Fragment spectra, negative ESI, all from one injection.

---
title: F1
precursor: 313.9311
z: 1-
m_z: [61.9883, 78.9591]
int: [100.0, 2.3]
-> Likely inorganic or metal-containing ion. A better scan would help confirm this. Confidence 0.78. Retention time: 520 s. CE 77.

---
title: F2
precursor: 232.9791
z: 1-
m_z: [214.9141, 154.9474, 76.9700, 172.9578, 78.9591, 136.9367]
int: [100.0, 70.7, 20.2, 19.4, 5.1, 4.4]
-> Likely inorganic or metal-containing ion. Confidence 0.80. Retention time: 520 s. CE 77.

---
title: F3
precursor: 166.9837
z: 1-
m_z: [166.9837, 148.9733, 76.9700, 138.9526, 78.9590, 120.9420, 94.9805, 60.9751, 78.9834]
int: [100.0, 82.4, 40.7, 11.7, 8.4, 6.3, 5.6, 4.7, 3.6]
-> Likely inorganic or metal-containing ion. Confidence 0.80. Retention time: 520 s. CE 77.

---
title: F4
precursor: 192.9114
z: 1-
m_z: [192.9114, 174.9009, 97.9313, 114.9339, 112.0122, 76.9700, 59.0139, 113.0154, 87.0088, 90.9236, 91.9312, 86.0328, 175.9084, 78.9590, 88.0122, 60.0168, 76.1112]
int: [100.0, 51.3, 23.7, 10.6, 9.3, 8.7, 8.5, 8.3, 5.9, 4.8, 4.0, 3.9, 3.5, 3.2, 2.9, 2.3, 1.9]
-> Likely inorganic or metal-containing ion. Confidence 0.80. Retention time: 521 s. CE 77.

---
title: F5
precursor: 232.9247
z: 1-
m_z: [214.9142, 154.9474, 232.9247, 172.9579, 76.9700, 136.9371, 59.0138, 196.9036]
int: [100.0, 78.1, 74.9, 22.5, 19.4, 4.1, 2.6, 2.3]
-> Likely inorganic or metal-containing ion. Confidence 0.80. The spectrum may be mixed. Retention time: 522 s. CE 77.

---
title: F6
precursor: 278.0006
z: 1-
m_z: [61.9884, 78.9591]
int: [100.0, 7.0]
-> Formula candidates: C7H9N3O5PS- (score 0.47, explains 66%). Retention time: 522 s. CE 77.

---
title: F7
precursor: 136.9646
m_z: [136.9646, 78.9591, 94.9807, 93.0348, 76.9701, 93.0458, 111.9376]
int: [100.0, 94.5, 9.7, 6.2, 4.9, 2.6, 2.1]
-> Formula candidates: C3H2ClO4- (score 0.38, explains 41%). Retention time: 522 s. CE 77.

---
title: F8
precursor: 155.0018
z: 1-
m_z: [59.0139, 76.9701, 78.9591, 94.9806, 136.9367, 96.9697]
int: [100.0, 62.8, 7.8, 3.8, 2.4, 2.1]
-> Likely inorganic or metal-containing ion. A better scan would help confirm this. Confidence 0.78. Retention time: 523 s. CE 77.

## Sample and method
Species: Mus musculus
MS platform: Thermo orbitrap exploris 240
Study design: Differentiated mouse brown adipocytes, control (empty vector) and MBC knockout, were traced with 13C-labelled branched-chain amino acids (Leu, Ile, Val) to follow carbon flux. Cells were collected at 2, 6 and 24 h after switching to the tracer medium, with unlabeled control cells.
Run details: material: differentiated brown adipocytes; time: 2 h; genotype: control (empty vector); treatment: 13C-labelled BCAA (Leu, Ile, Val) tracer; chromatography: HILIC; ACQUITY UPLC BEH Amide (100 × 2.1mm, 1.7um)
Study: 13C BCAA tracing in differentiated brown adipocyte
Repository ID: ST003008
